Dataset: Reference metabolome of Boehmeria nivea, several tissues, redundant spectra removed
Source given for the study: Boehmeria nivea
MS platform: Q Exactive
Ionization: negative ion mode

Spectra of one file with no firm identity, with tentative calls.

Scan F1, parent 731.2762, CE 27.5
59.014 ... 100.0 "C2H3O2-"; 71.014 ... 10.7 "C3H3O2-"; 73.029 ... 4.7 "C3H5O2-"; 85.029 ... 5.4 "C4H5O2-"; 89.024 ... 5.7 "C3H5O3-"; 96.960 ... 2.7; 101.024 ... 10.0 "C4H5O3-"; 113.025 ... 13.6 "C5H5O3-"; 119.035 ... 3.0; 137.097 ... 2.3; 149.046 ... 4.0 "C5H9O5-"; 155.108 ... 27.6 "C9H15O2-"; 161.045 ... 7.0 "C6H9O5-"; 199.097 ... 41.6 "C10H15O4-"; 325.128 ... 3.2; 361.150 ... 5.4
Result: Tentative composition C33H47O18-. Estimated probability 0.89.

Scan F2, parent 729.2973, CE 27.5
119.050 ... 93.4 "C8H7O-"; 120.054 ... 4.0; 135.045 ... 2.6; 163.040 ... 100.0 "C9H7O3-"; 164.043 ... 4.2; 325.093 ... 20.1
Result: Tentative composition C34H49O17-. Estimated probability 0.68.

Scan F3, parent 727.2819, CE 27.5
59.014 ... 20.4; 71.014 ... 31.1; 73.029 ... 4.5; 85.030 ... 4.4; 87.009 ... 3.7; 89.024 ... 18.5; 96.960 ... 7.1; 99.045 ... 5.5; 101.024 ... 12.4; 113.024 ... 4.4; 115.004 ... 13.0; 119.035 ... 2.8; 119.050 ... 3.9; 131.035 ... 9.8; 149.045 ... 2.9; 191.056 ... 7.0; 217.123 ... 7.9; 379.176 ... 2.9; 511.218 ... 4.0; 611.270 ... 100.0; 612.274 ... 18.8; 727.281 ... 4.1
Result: Likely formula C34H48O17 ([M-H]-, ion C34H47O17-).

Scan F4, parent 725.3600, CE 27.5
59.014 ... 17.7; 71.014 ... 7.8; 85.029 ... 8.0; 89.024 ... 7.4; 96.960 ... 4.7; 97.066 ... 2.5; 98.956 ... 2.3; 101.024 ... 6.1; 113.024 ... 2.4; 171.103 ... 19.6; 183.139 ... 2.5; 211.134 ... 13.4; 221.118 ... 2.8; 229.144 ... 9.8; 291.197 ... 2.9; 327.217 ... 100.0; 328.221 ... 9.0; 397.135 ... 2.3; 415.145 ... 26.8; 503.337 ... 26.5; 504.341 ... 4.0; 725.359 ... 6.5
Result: Tentative composition C33H57O17-.

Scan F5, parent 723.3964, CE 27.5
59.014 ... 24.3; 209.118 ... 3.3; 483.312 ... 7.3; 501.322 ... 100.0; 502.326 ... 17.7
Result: Likely formula C36H56O11 ([M+CH3COO]-, ion C38H59O13-).

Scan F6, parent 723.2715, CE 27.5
59.014 ... 100.0 "C2H3O2-"; 71.014 ... 10.2 "C3H3O2-"; 73.029 ... 4.8 "C3H5O2-"; 83.014 ... 2.4; 85.029 ... 6.1 "C4H5O2-"; 99.009 ... 2.5; 101.024 ... 11.5 "C4H5O3-"; 113.024 ... 5.1 "C5H5O3-"; 161.045 ... 5.1 "C6H9O5-"; 235.119 ... 19.4 "C10H19O6-"; 277.129 ... 11.6; 321.155 ... 2.0; 401.145 ... 12.8
Result: Likely formula C30H46O17 ([M+HCOO]-, ion C31H47O19-). Estimated probability 0.74.

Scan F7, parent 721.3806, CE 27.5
59.014 ... 54.9 "C2H3O2-"; 61.988 ... 36.3; 71.014 ... 49.0 "C3H3O2-"; 73.030 ... 10.1 "C3H5O2-"; 83.014 ... 6.6 "C4H3O2-"; 85.030 ... 22.0 "C4H5O2-"; 89.024 ... 30.8 "C3H5O3-"; 95.014 ... 4.5 "C5H3O2-"; 96.960 ... 9.7; 101.024 ... 34.5 "C4H5O3-"; 113.025 ... 16.6 "C5H5O3-"; 119.035 ... 14.7 "C4H7O4-"; 161.046 ... 13.7 "C6H9O5-"; 171.102 ... 4.7 "C9H15O3-"; 179.056 ... 10.3 "C6H11O6-"; 209.118 ... 8.9 "C12H17O3-"; 247.082 ... 13.2 "C10H15O7-"; 413.270 ... 23.6 "C26H37O4-"; 437.305 ... 6.7; 617.371 ... 12.4 "C35H53O9-"; 661.359 ... 100.0; 662.363 ... 22.7
Result: The ion is C38H57O13-. Estimated probability 0.94.

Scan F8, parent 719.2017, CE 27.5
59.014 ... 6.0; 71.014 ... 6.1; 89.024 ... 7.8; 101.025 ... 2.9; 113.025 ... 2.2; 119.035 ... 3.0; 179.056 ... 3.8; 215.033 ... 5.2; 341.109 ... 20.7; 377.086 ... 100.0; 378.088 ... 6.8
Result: Candidate ion formulas, none certain: C23H44O23P- (91% of fragment height). Assuming C23H44O23P-: fragments: 377.086 C11H22O12P-, 341.109 C12H21O11-, 215.033 C5H12O7P-, 89.024 C3H5O3-, 71.014 C3H3O2-, 59.014 C2H3O2-. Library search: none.

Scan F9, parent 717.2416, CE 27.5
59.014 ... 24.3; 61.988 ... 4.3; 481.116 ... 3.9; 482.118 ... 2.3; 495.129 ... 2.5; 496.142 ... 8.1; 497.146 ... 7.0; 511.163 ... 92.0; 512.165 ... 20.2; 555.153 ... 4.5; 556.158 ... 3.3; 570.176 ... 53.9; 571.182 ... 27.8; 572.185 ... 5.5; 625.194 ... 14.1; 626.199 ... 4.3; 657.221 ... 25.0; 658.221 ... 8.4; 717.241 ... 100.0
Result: Small ions: 59.014 C2H3O2-. Candidate ion formulas, none certain: C36H37N4O12- (97% of fragment height). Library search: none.

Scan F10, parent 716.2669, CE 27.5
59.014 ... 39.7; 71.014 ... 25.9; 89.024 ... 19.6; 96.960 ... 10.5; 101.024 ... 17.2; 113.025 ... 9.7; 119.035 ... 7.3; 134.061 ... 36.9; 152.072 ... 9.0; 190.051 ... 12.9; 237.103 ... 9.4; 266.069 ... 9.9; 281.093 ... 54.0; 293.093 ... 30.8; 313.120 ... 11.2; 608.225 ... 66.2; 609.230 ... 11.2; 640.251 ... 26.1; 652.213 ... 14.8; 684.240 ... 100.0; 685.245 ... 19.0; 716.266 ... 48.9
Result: Small ions: 152.072 C8H10NO2-, 113.025 C5H5O3-, 101.024 C4H5O3-, 89.024 C3H5O3-, 71.014 C3H3O2-, 59.014 C2H3O2-. No confident formula. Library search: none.

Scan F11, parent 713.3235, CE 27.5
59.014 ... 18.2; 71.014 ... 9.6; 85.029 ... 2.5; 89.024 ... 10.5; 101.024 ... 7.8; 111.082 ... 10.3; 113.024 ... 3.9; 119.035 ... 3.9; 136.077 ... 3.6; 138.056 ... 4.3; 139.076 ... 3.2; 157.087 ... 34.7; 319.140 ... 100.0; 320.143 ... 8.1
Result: Small ions: 111.082 C7H11O-, 101.024 C4H5O3-, 89.024 C3H5O3-, 71.014 C3H3O2-, 59.014 C2H3O2-. No confident formula. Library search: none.

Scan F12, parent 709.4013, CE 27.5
59.014 ... 74.3 "C2H3O2-"; 71.014 ... 51.9 "C3H3O2-"; 72.993 ... 4.2 "C2HO3-"; 73.029 ... 12.7 "C3H5O2-"; 83.014 ... 10.0 "C4H3O2-"; 85.030 ... 26.5 "C4H5O2-"; 87.009 ... 6.5 "C3H3O3-"; 89.024 ... 22.6 "C3H5O3-"; 95.014 ... 6.0 "C5H3O2-"; 99.009 ... 5.2 "C4H3O3-"; 101.024 ... 34.8 "C4H5O3-"; 113.024 ... 22.9 "C5H5O3-"; 119.035 ... 8.0 "C4H7O4-"; 125.024 ... 6.4 "C6H5O3-"; 161.046 ... 4.3 "C6H9O5-"; 487.328 ... 7.8 "C26H47O8-"; 505.339 ... 11.0 "C26H49O9-"; 649.380 ... 100.0; 650.383 ... 18.7; 667.391 ... 71.9; 668.393 ... 15.3; 709.402 ... 25.1 "C34H61O15- (precursor)"
Result: The ion is C34H61O15-. Estimated probability 0.99.

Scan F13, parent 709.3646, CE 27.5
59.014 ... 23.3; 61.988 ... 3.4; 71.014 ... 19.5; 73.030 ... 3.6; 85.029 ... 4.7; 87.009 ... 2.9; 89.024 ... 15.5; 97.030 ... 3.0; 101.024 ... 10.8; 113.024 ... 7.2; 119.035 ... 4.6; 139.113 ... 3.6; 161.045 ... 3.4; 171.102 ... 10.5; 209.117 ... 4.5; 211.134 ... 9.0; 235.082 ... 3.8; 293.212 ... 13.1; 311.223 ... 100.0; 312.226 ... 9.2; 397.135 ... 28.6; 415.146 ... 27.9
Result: Tentative composition C33H57O16-.

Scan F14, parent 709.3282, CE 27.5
59.014 ... 100.0 "C2H3O2-"; 60.017 ... 2.0; 71.014 ... 9.3 "C3H3O2-"; 73.029 ... 3.4; 83.014 ... 2.0; 85.030 ... 4.3 "C4H5O2-"; 89.024 ... 3.2; 101.024 ... 10.4 "C4H5O3-"; 113.024 ... 4.0 "C5H5O3-"; 161.046 ... 3.8; 235.118 ... 18.3 "C10H19O6-"; 277.129 ... 9.9; 321.154 ... 4.3
Result: Tentative composition C32H53O17-. Estimated probability 0.67.

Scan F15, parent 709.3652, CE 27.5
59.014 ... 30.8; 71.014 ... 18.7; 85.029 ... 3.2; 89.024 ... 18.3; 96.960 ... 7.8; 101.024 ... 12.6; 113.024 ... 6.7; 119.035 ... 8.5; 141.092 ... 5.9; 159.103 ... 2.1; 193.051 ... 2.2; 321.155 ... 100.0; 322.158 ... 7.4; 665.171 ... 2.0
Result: Tentative composition C33H57O16-.

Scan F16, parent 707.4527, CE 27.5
59.014 ... 100.0 "C2H3O2-"; 61.988 ... 4.0
Result: Tentative composition C43H63O8-. Estimated probability 0.53.

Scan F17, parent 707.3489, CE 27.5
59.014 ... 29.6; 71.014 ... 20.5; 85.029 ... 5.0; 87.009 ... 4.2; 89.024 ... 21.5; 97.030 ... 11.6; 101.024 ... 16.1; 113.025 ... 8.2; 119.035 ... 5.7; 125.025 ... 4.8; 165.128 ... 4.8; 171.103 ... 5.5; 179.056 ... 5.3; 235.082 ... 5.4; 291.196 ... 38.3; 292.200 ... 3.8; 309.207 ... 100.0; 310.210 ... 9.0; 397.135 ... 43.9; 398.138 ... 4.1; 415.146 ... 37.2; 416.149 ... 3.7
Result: Tentative composition C33H55O16-.

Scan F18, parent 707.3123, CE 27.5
59.014 ... 100.0 "C2H3O2-"; 71.014 ... 10.0 "C3H3O2-"; 73.030 ... 3.6; 83.014 ... 2.2; 85.029 ... 4.9 "C4H5O2-"; 89.024 ... 5.8 "C3H5O3-"; 96.960 ... 2.0; 101.024 ... 11.2 "C4H5O3-"; 113.025 ... 5.1 "C5H5O3-"; 119.035 ... 2.4; 161.045 ... 3.7; 179.056 ... 2.2; 235.118 ... 17.8; 277.129 ... 12.1; 321.155 ... 6.5
Result: Tentative composition C32H51O17-. Estimated probability 0.83.

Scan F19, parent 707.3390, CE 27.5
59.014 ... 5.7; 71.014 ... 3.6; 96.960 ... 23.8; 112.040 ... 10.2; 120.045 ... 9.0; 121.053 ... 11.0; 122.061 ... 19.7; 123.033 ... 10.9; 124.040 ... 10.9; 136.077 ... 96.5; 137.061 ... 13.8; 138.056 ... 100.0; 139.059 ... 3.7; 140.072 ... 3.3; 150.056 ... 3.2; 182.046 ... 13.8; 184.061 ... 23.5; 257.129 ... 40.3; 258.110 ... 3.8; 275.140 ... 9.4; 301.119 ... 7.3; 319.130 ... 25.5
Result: Small ions: 138.056 C7H8NO2-, 136.077 C8H10NO-, 124.040 C6H6NO2-, 122.061 C7H8NO-, 120.045 C7H6NO-, 112.040 C5H6NO2-, 59.014 C2H3O2-. No confident formula. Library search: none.

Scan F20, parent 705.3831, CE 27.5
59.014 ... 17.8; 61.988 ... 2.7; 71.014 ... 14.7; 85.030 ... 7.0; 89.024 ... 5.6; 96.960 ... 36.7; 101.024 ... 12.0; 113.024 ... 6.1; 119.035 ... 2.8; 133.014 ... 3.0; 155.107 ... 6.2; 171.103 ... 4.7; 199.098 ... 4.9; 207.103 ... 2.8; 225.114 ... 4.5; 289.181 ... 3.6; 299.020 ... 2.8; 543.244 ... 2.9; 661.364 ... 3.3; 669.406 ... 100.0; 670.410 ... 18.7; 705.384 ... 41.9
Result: Small ions: 113.024 C5H5O3-, 101.024 C4H5O3-, 89.024 C3H5O3-, 85.030 C4H5O2-, 71.014 C3H3O2-, 59.014 C2H3O2-. No confident formula. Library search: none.

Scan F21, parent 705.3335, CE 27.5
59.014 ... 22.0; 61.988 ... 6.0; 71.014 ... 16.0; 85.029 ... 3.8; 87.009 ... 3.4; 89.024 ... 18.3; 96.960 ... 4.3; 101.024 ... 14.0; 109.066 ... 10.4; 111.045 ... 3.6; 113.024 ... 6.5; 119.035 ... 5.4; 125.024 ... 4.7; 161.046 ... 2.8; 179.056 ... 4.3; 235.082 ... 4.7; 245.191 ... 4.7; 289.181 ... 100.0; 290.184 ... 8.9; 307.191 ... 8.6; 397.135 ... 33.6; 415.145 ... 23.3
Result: The ion is C33H53O16-.

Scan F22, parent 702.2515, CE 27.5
59.014 ... 50.9 "C2H3O2-"; 71.014 ... 26.4 "C3H3O2-"; 89.024 ... 22.5 "C3H5O3-"; 96.960 ... 28.8; 101.024 ... 19.7 "C4H5O3-"; 113.025 ... 9.6 "C5H5O3-"; 119.035 ... 8.1 "C4H7O4-"; 134.061 ... 75.5 "C8H8NO-"; 138.056 ... 15.3 "C7H8NO2-"; 152.072 ... 8.4 "C8H10NO2-"; 160.040 ... 25.8 "C9H6NO2-"; 164.072 ... 8.7 "C9H10NO2-"; 190.051 ... 15.6 "C10H8NO3-"; 192.067 ... 85.5 "C10H10NO3-"; 339.135 ... 30.5; 487.172 ... 25.6 "C21H29NO12-•"; 519.198 ... 100.0 "C22H33NO13-•"; 520.203 ... 12.2; 626.235 ... 27.9; 670.225 ... 32.6; 684.247 ... 11.9; 702.251 ... 60.7 "C33H40N3O14- (precursor)"
Result: Likely formula C33H41N3O14 ([M-H]-, ion C33H40N3O14-). Estimated probability 0.79.
